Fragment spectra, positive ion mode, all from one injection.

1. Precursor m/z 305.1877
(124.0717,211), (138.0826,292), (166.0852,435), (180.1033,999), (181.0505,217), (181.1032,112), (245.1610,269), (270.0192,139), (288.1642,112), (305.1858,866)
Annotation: The ion is C17H25N2O3+. A better scan would help confirm this. Observed at 171 s.

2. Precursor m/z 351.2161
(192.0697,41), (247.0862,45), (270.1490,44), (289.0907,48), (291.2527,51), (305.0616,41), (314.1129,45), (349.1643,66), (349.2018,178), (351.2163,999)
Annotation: Ion formula probably C18H32NaO5+. A better scan would help confirm this. Observed at 193 s.

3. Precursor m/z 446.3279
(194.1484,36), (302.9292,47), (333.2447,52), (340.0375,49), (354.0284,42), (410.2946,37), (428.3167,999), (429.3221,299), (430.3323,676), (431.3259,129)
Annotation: The ion is C27H44NO4+. Observed at 191 s.

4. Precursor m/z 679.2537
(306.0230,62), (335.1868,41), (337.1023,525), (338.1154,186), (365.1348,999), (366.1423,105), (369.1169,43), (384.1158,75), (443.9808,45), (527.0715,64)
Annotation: Tentative formulas, best first: C33H43O15+ (score 0.10, explains 69%). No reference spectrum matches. Observed at 107 s.

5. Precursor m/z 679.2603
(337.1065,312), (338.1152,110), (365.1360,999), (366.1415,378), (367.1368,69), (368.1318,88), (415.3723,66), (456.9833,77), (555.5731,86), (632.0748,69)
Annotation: Tentative formulas, best first: C33H43O15+ (score 0.46, explains 58%). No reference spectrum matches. Observed at 71 s.

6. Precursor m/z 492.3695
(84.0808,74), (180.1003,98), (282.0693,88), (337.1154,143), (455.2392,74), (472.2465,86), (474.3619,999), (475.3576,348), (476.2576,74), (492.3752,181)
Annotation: Ion formula probably C29H50NO5+. A better scan would help confirm this. Observed at 180 s.

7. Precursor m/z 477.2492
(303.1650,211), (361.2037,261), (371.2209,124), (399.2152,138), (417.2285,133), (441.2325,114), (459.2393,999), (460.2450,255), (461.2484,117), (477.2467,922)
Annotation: C26H37O8+; most likely C26H36O8 as [M+H]+. No structure assigned. Observed at 174 s.
Peak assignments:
477.2467: precursor
459.2393: C26H35O7+ loss of H2O
417.2285: C24H33O6+ loss of C2H4O2
399.2152: C24H31O5+ loss of C2H6O3
371.2209: C23H31O4+

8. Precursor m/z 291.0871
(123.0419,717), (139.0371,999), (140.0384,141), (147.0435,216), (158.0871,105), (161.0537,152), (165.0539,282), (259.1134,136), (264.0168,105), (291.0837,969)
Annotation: [M+H]+ of C15H14O6; best candidate, uncertain: epicatechin, Oc1cc(O)c2c(c1)OC(c1ccc(O)c(O)c1)C(O)C2. A better scan would help confirm this. Observed at 126 s.
Candidates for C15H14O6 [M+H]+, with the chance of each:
epicatechin, Oc1cc(O)c2c(c1)OC(c1ccc(O)c(O)c1)C(O)C2 0.54
2-(2,3-dihydroxyphenyl)-3,4-dihydro-2H-chromene-3,5,7-triol, Oc1cc(O)c2c(c1)OC(c1cccc(O)c1O)C(O)C2 0.10
3`,4,4`,5,7-Pentahydroxyflavan, Oc1cc(O)c2c(c1)OC(c1ccc(O)c(O)c1)CC2O 0.04
something else 0.32
Peak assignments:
291.0837: precursor
165.0539: C9H9O3+
147.0435: C9H7O2+
139.0371: C7H7O3+
123.0419: C7H7O2+

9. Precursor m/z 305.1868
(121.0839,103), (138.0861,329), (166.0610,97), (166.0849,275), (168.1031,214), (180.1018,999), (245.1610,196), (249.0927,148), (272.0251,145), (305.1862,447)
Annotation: The ion is C17H25N2O3+. A better scan would help confirm this. Observed at 172 s.
Peak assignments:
305.1862: precursor
180.1018: C10H14NO2+
166.0849: C9H12NO2+
121.0839: C5H13O3+

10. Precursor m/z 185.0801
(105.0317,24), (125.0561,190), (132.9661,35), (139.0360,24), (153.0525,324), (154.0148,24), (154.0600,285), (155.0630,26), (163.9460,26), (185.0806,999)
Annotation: The ion is C9H13O4+. A better scan would help confirm this. Observed at 135 s.

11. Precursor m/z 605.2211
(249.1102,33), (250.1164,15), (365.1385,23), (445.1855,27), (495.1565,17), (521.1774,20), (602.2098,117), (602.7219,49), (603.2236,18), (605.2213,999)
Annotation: The ion is C28H38NaO13+. Observed at 152 s.

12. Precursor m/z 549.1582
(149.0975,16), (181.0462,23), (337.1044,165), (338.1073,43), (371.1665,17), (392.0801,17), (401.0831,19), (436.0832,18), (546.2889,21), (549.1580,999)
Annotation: C24H30NaO13+; most likely C24H30O13 as [M+Na]+. No structure assigned. Another ion of the same compound would help confirm this. Observed at 172 s.
Peak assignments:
549.1580: precursor
401.0831: C18H18NaO9+
337.1044: C18H18NaO5+
181.0462: C7H10NaO4+

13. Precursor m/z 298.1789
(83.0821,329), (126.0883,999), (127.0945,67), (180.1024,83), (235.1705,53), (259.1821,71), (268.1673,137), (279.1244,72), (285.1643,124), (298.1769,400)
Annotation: Ion formula probably C19H24NO2+. Another ion of the same compound would help confirm this. Much of the strong signal is not assigned to this ion. Observed at 184 s.

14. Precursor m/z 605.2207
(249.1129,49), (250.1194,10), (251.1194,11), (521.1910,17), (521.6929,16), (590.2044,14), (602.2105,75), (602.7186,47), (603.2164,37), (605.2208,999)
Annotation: The ion is C28H38NaO13+. Observed at 152 s.

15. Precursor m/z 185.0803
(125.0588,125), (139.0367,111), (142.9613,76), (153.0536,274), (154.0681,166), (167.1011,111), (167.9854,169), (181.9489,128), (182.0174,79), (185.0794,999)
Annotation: The ion is C9H13O4+. A better scan would help confirm this. Observed at 136 s.

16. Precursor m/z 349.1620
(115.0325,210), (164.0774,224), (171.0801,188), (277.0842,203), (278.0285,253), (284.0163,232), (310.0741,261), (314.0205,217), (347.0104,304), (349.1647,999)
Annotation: Ion formula probably C19H25O6+. The call may need more than this one scan. Observed at 187 s.

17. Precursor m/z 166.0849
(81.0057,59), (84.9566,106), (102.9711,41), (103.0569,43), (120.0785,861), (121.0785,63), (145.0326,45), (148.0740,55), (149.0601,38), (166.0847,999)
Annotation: [M+H]+ of C9H11NO2; best candidate, uncertain: Phenylalanine, NC(Cc1ccccc1)C(=O)O. A better scan would help confirm this. Observed at 39 s.
Candidates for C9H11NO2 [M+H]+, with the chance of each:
Phenylalanine, NC(Cc1ccccc1)C(=O)O 0.67
something else 0.33
Peak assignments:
166.0847: precursor
149.0601: C9H9O2+ loss of NH3
148.0740: C9H10NO+ loss of H2O
120.0785: C8H10N+ loss of CH2O2

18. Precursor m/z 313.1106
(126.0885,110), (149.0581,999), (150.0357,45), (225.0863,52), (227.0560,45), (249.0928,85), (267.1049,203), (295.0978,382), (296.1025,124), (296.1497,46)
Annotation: Precursor loses H2O to 295.0978, CH2O2 to 267.1049. No formula scored well. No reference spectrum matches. Observed at 170 s.

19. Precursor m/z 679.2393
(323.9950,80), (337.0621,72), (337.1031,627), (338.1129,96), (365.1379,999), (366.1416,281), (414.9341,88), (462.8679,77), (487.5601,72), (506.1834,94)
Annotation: Ion formula probably C35H35N8O5S+. A better scan would help confirm this. Observed at 82 s.
Candidates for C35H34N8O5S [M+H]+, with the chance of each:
[C-]#[N+]C(=Cc1cc2c(s1)-c1ccc(N(C)CCOC(=O)NCc3ccc(COc4nc(N)nc5nc[nH]c45)cc3)cc1C2(C)C)C(=O)OC 0.09
COC(=O)C(C#N)=Cc1cc2c(s1)-c1ccc(N(C)CCOC(=O)NCc3ccc(COc4nc(N)nc5nc[nH]c45)cc3)cc1C2(C)C 0.04
something else 0.87

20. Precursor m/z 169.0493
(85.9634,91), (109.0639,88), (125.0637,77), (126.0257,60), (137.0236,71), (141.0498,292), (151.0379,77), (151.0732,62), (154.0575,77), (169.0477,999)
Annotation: C8H9O4+; most likely C8H8O4 as [M+H]+. No structure assigned. Observed at 132 s.

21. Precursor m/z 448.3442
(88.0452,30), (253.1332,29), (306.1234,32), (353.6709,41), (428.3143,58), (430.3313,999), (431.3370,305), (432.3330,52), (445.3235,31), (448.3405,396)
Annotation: Ion formula probably C27H46NO4+. Observed at 182 s.
Peak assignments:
448.3405: precursor
430.3313: C27H44NO3+ loss of H2O

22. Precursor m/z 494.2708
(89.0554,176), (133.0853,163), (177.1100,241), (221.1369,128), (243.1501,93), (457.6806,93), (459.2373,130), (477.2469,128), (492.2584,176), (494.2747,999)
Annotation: Ion formula probably C26H40NO8+. Another ion of the same compound would help confirm this. Observed at 174 s.

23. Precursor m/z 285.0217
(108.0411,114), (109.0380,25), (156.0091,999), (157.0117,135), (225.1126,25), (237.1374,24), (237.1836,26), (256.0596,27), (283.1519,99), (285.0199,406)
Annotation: [M+H]+ of C10H9ClN4O2S; best candidate, uncertain: Sulfaclozine, Nc1ccc(S(=O)(=O)Nc2cncc(Cl)n2)cc1. Class: Benzene and substituted derivatives. A better scan would help confirm this. Observed at 157 s.
Candidates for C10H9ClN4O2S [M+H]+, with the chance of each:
Sulfaclozine, Nc1ccc(S(=O)(=O)Nc2cncc(Cl)n2)cc1 0.52
Sulfachloropyridazine, Nc1ccc(S(=O)(=O)Nc2ccc(Cl)nn2)cc1 0.22
something else 0.26

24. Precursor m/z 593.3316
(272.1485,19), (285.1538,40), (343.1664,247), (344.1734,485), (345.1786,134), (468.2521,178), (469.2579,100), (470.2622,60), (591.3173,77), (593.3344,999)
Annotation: C33H45N4O6+; most likely C33H44N4O6 as [M+H]+. No structure assigned. Class: Tetrapyrroles and derivatives. Observed at 183 s.
Candidates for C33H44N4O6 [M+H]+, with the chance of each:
CCC1=C(C)C(=O)NC1CC1=NC(=Cc2[nH]c(CC3NC(=O)C(CC)C3C)c(C)c2CCC(=O)O)C(CCC(=O)O)=C1C (in silico) 0.12
CCC=C(C)C(Cc1[nH]c(C=C2N=C(CC3NC(=O)C(C)=C3CC)C(C)=C2CCC(=O)O)c(CCC(=O)O)c1C)NC=O 0.04
something else 0.84
Peak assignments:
593.3344: precursor
469.2579: C28H37O6+
344.1734: C22H22N3O+
285.1538: C12H21N4O4+

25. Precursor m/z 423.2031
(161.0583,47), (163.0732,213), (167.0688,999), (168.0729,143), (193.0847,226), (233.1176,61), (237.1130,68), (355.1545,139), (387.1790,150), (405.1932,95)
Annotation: [M+H]+ of C22H30O8; best candidate, uncertain: 5,5'-Dimethoxysecoisolariciresinol, COc1cc(CC(CO)C(CO)Cc2cc(OC)c(O)c(OC)c2)cc(OC)c1O. Class: Dibenzylbutane lignans. Observed at 162 s.
Candidates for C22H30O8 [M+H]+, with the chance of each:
5,5'-Dimethoxysecoisolariciresinol, COc1cc(CC(CO)C(CO)Cc2cc(OC)c(O)c(OC)c2)cc(OC)c1O 0.57
something else 0.43
Peak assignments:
405.1932: C22H29O7+ loss of H2O
387.1790: C22H27O6+ loss of 2 H2O
355.1545: C21H23O5+ loss of CH8O3
237.1130: C13H17O4+
233.1176: C14H17O3+
193.0847: C11H13O3+
167.0688: C9H11O3+
163.0732: C10H11O2+
161.0583: C10H9O2+

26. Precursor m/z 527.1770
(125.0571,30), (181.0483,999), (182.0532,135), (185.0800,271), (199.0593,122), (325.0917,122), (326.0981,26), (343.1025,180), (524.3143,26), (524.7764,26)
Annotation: Tentatively COc1cc(C(=O)OCC2OC(Oc3cc(OC)c(OC)c(OC)c3)C(O)C(O)C2O)cc(OC)c1O or a related isomer (C24H30O13, [M+H]+). Class: Tannins. Observed at 171 s.
Candidates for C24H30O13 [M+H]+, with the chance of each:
COc1cc(C(=O)OCC2OC(Oc3cc(OC)c(OC)c(OC)c3)C(O)C(O)C2O)cc(OC)c1O 0.12
COc1cc(OC)c(OC2OC(COC(=O)c3cc(OC)c(O)c(OC)c3)C(O)C(O)C2O)c(OC)c1 (in silico) 0.04
something else 0.84
Peak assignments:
343.1025: C15H19O9+
325.0917: C15H17O8+
199.0593: C9H11O5+
185.0800: C9H13O4+
181.0483: C9H9O4+

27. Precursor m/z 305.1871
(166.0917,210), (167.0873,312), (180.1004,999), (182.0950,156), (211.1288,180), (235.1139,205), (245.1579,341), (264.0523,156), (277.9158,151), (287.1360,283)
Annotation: The ion is C17H25N2O3+. A better scan would help confirm this. Much of the strong signal is not assigned to this ion. Observed at 170 s.

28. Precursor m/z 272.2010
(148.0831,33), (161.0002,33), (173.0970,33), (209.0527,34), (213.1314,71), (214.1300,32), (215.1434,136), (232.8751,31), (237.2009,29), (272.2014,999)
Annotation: Ion formula probably C18H26NO+. Observed at 183 s.

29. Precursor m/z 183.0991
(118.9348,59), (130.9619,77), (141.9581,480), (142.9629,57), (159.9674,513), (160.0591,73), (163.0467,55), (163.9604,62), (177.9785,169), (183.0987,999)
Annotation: Likely inorganic or metal-containing ion. Observed at 88 s.

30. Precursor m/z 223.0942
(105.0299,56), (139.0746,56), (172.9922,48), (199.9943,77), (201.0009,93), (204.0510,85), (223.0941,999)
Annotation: Ion formula probably C10H16NaO4+. A better scan would help confirm this. Observed at 127 s.

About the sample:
Organism or sample type: Homo sapiens
Instrument: maXis
Material: feces
Clinical group: healthy
Dataset: DrugMetabolism
MassIVE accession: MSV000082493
